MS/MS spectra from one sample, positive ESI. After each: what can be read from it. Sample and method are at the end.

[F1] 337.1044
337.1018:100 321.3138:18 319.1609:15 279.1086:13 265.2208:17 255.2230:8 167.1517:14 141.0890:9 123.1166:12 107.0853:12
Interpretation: Best ion formula, uncertain: C18H18NaO5+. A better scan would help confirm this. RT = 516 s

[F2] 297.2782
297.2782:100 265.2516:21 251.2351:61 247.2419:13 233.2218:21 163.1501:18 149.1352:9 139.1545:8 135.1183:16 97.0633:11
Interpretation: Precursor loses CH4O to 265.2516, C2H6O to 251.2351. Assigned ions: 265.2516 C18H33O+, 251.2351 C17H31O+. Composition C19H37O2+; not identified further. RT = 517 s

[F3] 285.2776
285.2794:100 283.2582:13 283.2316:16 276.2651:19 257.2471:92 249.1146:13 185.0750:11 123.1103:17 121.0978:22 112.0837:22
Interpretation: Precursor loses C2H4 to 257.2471. Tentatively the lipid FA 16:0 ethyl ester (C18H36O2, [M+H]+). RT = 524 s

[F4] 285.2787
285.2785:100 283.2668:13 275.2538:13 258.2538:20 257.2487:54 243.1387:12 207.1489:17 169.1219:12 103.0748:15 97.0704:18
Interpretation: Precursor loses C2H4 to 257.2487. Tentatively ethyl hexadecanoate, CCCCCCCCCCCCCCCC(=O)OCC or a related isomer (C18H36O2, [M+H]+). RT = 525 s

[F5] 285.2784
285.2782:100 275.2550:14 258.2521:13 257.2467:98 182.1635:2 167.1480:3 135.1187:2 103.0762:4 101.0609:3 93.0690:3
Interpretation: Precursor loses C2H4 to 257.2467. [M+H]+ of C18H36O2; probably ethyl hexadecanoate, CCCCCCCCCCCCCCCC(=O)OCC or a near isomer. Class: Fatty Acyls. Estimated probability 0.71. RT = 526 s.
Ranked candidates for C18H36O2 [M+H]+: ethyl hexadecanoate, CCCCCCCCCCCCCCCC(=O)OCC: 0.71; none of these: 0.29

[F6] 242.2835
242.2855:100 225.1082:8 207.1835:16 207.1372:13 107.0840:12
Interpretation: Composition C16H36N+; not identified further. A better scan would help confirm this. RT = 527 s

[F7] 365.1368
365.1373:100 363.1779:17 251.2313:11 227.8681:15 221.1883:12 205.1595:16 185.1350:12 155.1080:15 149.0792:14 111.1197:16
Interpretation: Best ion formula, uncertain: C20H22NaO5+. This ion alone may not settle the call. RT = 527 s

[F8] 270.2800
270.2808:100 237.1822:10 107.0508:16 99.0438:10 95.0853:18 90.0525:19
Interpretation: Best ion formula, uncertain: C17H36NO+. A better scan would help confirm this. RT = 527 s

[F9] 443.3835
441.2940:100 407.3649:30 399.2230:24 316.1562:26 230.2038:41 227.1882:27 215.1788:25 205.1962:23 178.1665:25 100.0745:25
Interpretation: Precursor loses 2 H2O to 407.3649. Composition C30H51O2+; not identified further. A better scan would help confirm this. Much of the strong signal is not assigned to this ion. RT = 527 s

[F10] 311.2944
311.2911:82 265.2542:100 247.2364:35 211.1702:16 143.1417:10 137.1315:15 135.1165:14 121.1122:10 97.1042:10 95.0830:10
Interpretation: Precursor loses C2H6O to 265.2542. No confident formula. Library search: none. RT = 529 s

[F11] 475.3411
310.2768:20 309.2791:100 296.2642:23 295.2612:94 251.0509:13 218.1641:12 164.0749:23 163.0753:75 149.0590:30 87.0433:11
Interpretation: Tentatively 2-[2-[(Z)-octadec-9-enoyl]oxyethoxy]ethyl benzoate, CCCCCCCCC=CCCCCCCCC(=O)OCCOCCOC(=O)c1ccccc1 or a related isomer (C29H46O5, [M+H]+). Estimated probability 0.60. RT = 529 s.
Ranked candidates for C29H46O5 [M+H]+: 2-[2-[(Z)-octadec-9-enoyl]oxyethoxy]ethyl benzoate, CCCCCCCCC=CCCCCCCCC(=O)OCCOCCOC(=O)c1ccccc1: 0.60; none of these: 0.40

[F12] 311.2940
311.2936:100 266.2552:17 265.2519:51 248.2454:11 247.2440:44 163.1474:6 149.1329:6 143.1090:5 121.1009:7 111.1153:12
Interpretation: Precursor loses C2H6O to 265.2519. Ion C20H39O2+, likely [M+H]+ of C20H38O2; structure open. RT = 530 s

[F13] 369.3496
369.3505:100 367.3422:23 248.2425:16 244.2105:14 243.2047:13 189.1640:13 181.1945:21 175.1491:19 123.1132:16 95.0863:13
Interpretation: Best ion formula, uncertain: C27H45+. A better scan would help confirm this. RT = 531 s

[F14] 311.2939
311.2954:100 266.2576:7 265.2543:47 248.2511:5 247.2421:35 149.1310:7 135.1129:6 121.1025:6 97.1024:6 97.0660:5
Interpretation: Tentatively the lipid FA 18:1 ethyl ester (C20H38O2, [M+H]+). Estimated probability 0.51. RT = 532 s

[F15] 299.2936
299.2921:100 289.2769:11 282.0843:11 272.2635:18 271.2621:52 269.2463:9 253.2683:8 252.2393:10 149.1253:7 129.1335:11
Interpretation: Precursor loses C2H4 to 271.2621. Tentatively the lipid FA 17:0 ethyl ester (C19H38O2, [M+H]+). RT = 536 s

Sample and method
Sample origin: Homo sapiens
Instrument: maXis
Preparation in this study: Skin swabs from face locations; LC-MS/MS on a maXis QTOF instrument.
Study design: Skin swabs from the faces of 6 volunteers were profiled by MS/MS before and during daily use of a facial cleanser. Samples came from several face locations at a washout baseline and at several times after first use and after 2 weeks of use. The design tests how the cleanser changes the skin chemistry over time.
This injection: treatment: Colgate facial cleanser; material: facial skin swab; time: day 1, 24 hours after first use
Study: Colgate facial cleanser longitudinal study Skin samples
Tags: Facial cleanser, skin, temporal
Accession: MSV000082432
